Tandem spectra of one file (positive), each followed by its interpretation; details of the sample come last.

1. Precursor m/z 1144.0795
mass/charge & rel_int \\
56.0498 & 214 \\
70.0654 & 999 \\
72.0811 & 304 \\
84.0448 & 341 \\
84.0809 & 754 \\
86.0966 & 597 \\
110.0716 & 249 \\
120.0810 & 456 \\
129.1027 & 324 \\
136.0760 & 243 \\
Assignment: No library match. No confident formula. Fragments with one fitting formula: 129.1027 C6H13N2O+, 120.0810 C8H10N+, 86.0966 C5H12N+, 84.0809 C5H10N+, 84.0448 C4H6NO+, 72.0811 C4H10N+, 70.0654 C4H8N+, 56.0498 C3H6N+. Elutes at 5.1 min.

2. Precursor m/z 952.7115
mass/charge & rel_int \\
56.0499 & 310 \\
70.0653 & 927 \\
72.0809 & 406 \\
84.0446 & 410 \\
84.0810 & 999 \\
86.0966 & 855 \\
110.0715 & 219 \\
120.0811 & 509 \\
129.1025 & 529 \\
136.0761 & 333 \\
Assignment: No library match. No confident formula. Fragments with one fitting formula: 136.0761 C8H10NO+, 120.0811 C8H10N+, 110.0715 C5H8N3+, 86.0966 C5H12N+, 84.0810 C5H10N+, 84.0446 C4H6NO+, 72.0809 C4H10N+, 70.0653 C4H8N+, 56.0499 C3H6N+. Elutes at 5.1 min.

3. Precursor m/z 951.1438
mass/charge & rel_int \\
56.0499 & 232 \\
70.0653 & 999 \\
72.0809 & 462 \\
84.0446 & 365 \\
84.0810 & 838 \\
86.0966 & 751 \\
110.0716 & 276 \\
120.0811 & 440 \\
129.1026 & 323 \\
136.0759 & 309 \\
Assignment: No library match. No confident formula. Fragments with one fitting formula: 129.1026 C6H13N2O+, 120.0811 C8H10N+, 86.0966 C5H12N+, 84.0810 C5H10N+, 84.0446 C4H6NO+, 72.0809 C4H10N+, 70.0653 C4H8N+, 56.0499 C3H6N+. Elutes at 5.1 min.

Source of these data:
Organism or sample type: Mus musculus
Acquired on: Q Exactive
Sample: strain: C57BL/6J; material: feces; method: Q Exactive
Project: Hyperglycemic Gut Antibiotic Resilience
Tags: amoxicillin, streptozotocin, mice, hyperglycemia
